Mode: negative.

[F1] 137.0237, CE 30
[93.0341, 100] C6H5O- (CO2 lost)
[94.0372, 4]
[137.0237, 88] precursor
Best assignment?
Tentatively Salicylic acid, O=C(O)c1ccccc1O (C7H6O3, [M-H]-). Confidence 0.52. Retention time: 3.5 min.
Candidates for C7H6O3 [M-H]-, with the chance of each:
Salicylic acid, O=C(O)c1ccccc1O 0.52
4-Hydroxybenzoic acid, O=C(O)c1ccc(O)cc1 0.18
O=C(O)C1=CC(=CO)C=C1 0.05
not listed 0.25

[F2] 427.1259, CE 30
[59.0136, 3]
[96.9597, 100] HO4S-
[168.9803, 3]
[211.9985, 2]
[242.0091, 5]
[256.9961, 71] C6H9O9S-
[257.9990, 3]
[299.0439, 2]
[312.0507, 7]
[395.1006, 5] C15H23O10S- (CH4O lost)
[427.1262, 37] precursor
Annotation?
Ion formula probably C16H27O11S-. Confidence 0.51. Retention time: 3.5 min.

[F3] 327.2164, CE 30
[85.0291, 7] C4H5O2-
[129.0188, 2] C5H5O4-
[171.1020, 6] C9H15O3-
[199.1150, 2]
[225.1486, 6] C13H21O3-
[251.1644, 3] C15H23O3- (C3H8O2 lost)
[255.1049, 2]
[265.1798, 9] C16H25O3- (C2H6O2 lost)
[273.1849, 2] C18H25O2- (3 H2O lost)
[283.1901, 32] C16H27O4- (C2H4O lost)
[284.1933, 4]
[290.1830, 2]
[291.1945, 6] C18H27O3- (2 H2O lost)
[299.0183, 13]
[309.2058, 7] C18H29O4- (H2O lost)
[313.0336, 4]
[314.0418, 20]
[327.2161, 100] precursor
Best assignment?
[M-H]- of C18H32O5; probably 13-F1t-PhytoP, CCCCCC(O)C=CC1C(O)CC(O)C1CCCCC(=O)O or a near isomer. Likely class: Fatty Acyls. Confidence 0.75. Retention time: 3.5 min.

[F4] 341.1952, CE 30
[59.0136, 9] C2H3O2-
[71.0500, 9] C4H7O-
[83.0499, 12] C5H7O-
[96.9597, 70]
[99.0448, 14] C5H7O2-
[151.0758, 10] C9H11O2-
[171.1020, 38] C9H15O3-
[185.1177, 14] C10H17O3-
[201.1124, 60] C10H17O4-
[209.1175, 44] C12H17O3-
[227.1276, 15] C12H19O4-
[235.1330, 33] C14H19O3-
[253.1436, 33] C14H21O4- (C4H8O2 lost)
[265.1429, 9] C15H21O4- (C3H8O2 lost)
[287.1639, 13] C18H23O3- (3 H2O lost)
[305.1747, 17] C18H25O4- (2 H2O lost)
[323.1852, 27] C18H27O5- (H2O lost)
[341.1957, 100] precursor
Best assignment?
C18H29O6-; most likely C18H30O6 as [M-H]-. No structure assigned. Confidence 0.92. Retention time: 3.5 min.

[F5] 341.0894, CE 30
[59.0136, 3] C2H3O2-
[83.0498, 3] C5H7O-
[95.0498, 3] C6H7O-
[96.9597, 20] HO4S-
[99.0447, 4] C5H7O2-
[151.0759, 3] C9H11O2-
[171.1019, 9] C9H15O3-
[185.1174, 4] C10H17O3-
[201.1123, 14] C10H17O4-
[209.1175, 9]
[227.1278, 3]
[235.1328, 8]
[253.1435, 8]
[256.9957, 3] C6H9O9S- (C6H12 lost)
[287.1635, 3]
[305.1741, 4]
[323.1856, 5]
[341.0895, 100] precursor
Identity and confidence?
C12H21O9S-; most likely C12H22O9S as [M-H]-. No structure assigned. This scan alone may not settle the call. Confidence 0.79. The spectrum may be mixed. Retention time: 3.6 min.

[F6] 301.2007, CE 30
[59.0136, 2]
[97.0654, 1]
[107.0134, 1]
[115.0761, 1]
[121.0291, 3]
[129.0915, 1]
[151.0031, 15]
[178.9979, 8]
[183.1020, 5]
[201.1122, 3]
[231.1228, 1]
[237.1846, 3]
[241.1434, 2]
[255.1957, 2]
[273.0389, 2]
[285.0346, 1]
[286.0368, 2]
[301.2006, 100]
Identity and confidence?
Ion formula probably C16H29O5-. Retention time: 3.6 min.

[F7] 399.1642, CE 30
[59.0136, 100] C2H3O2-
[87.0085, 4]
[88.0400, 18]
[89.0242, 3]
[130.0869, 2]
[149.0453, 3]
[152.0106, 2]
[161.1329, 4]
[207.1015, 2]
[223.1329, 74] C13H19O3-
[224.1364, 6]
[267.1234, 29] C14H19O5-
[267.1598, 4] C15H23O4-
[268.1269, 3]
[269.0442, 6]
[270.0488, 2]
[382.1977, 4]
[399.1623, 3] precursor
Annotation?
Ion formula probably C19H27O9-. Confidence 0.59. Retention time: 3.7 min.

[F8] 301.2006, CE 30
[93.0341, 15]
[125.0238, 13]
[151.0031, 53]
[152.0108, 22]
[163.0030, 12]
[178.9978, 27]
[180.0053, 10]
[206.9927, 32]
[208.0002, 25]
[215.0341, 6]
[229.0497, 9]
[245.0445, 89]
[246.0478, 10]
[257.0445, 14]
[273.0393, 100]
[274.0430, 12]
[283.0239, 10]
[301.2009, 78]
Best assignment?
Ion formula probably C16H29O5-. This scan alone may not settle the call. Some main peaks are unassigned, so the spectrum may be mixed. The spectrum may be mixed. Retention time: 3.7 min.

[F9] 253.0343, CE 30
[59.0136, 100] C2H3O2-
[81.0343, 3]
[83.0500, 2]
[87.0084, 39] C3H3O3-
[96.9597, 3]
[99.0446, 5]
[103.0033, 36] C3H3O4-
[121.0291, 61] C7H5O2-
[122.0322, 3]
[130.9981, 16] C4H3O5-
[171.1016, 2]
[193.0703, 4]
[193.1223, 2]
[235.1325, 9]
Annotation?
Tentatively Benzoyl meso-tartaric acid, O=C(OC(C(=O)O)C(O)C(=O)O)c1ccccc1 (C11H10O7, [M-H]-). Likely class: Benzene and substituted derivatives. Confidence 0.66. The spectrum may be mixed. Retention time: 3.7 min.
Candidates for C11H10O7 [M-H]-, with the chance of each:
Benzoyl meso-tartaric acid, O=C(OC(C(=O)O)C(O)C(=O)O)c1ccccc1 0.66
4-benzoyloxy-2,3-dihydroxy-4-oxobutanoic acid, O=C(OC(=O)C(O)C(O)C(=O)O)c1ccccc1 0.08
not listed 0.26

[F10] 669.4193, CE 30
[71.0135, 1] C3H3O2-
[75.0085, 7] C2H3O3-
[85.0292, 5] C4H5O2-
[87.0448, 1] C4H7O2-
[108.0212, 1]
[109.0292, 1] C6H5O2-
[113.0240, 6] C5H5O3-
[152.0109, 5] C7H4O4-•
[153.0187, 6] C7H5O4-
[157.0136, 1] C6H5O5-
[175.0239, 1] C6H7O6-
[399.0914, 4]
[400.0945, 1]
[417.1019, 4]
[418.1049, 1]
[459.1116, 1]
[651.4073, 2] C36H59O10- (H2O lost)
[669.4169, 100] precursor
Annotation?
C36H61O11-; most likely C36H62O11 as [M-H]-. No structure assigned. This scan alone may not settle the call. Confidence 0.76. Retention time: 3.7 min.

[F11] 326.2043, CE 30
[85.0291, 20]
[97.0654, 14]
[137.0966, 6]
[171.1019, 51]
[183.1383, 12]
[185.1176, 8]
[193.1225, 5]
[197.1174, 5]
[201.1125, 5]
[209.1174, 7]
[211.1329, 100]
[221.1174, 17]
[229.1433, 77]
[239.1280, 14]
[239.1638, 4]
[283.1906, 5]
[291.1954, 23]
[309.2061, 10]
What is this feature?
C18H29O5-; most likely C18H30O5 as [M-H]-. No structure assigned. What was isolated is the M+1 isotope of that ion. Confidence 0.91. Retention time: 3.7 min.

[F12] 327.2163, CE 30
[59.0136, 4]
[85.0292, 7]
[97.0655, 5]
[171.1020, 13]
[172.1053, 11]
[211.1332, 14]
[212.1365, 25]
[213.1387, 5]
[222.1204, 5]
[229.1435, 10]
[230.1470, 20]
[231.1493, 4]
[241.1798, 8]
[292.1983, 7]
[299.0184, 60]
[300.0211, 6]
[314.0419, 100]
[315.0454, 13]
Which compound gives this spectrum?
Ion formula probably C18H31O5-. Some main peaks are unassigned, so the spectrum may be mixed. Retention time: 3.7 min.

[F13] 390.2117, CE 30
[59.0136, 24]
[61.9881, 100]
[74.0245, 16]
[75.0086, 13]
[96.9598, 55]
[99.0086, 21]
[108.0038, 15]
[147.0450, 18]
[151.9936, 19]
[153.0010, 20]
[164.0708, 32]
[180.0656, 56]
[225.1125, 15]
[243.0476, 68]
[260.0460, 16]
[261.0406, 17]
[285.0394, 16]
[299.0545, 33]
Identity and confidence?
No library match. No formula scored well. By mass alone: 99.0086 C4H3O3-, 75.0086 C2H3O3-, 74.0245 C2H4NO2-, 59.0136 C2H3O2-. Retention time: 3.7 min.

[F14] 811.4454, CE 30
[85.0292, 3] C4H5O2-
[89.0241, 1] C3H5O3-
[95.0135, 1] C5H3O2-
[99.0084, 1] C4H3O3-
[101.0241, 2] C4H5O3-
[113.0240, 4] C5H5O3-
[147.0445, 1] C9H7O2-
[157.0137, 1] C6H5O5-
[175.0240, 1] C6H7O6-
[793.4366, 1] C42H65O14- (H2O lost)
[795.4488, 1]
[811.4438, 100] precursor
Best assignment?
C42H67O15-; most likely C42H68O15 as [M-H]-. No structure assigned. Confidence 0.86. Retention time: 3.7 min.

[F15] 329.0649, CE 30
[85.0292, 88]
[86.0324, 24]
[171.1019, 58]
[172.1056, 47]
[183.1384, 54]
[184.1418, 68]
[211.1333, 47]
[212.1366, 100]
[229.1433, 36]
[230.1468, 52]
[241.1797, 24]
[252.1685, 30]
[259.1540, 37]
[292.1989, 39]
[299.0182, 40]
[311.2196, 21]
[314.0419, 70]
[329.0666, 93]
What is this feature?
C17H13O7-; most likely C17H14O7 as [M-H]-. No structure assigned. The spectrum may be mixed. Retention time: 3.7 min.

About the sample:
Source: Medicago sativa (alfalfa silage)
Mass spectrometer: Thermo Orbitrap Exploris 120
Treatment: no inoculation (water spray control)
Material: alfalfa silage
Method: negative mode
Run details: sample source: CK Silage; factor: No inoculation
Title: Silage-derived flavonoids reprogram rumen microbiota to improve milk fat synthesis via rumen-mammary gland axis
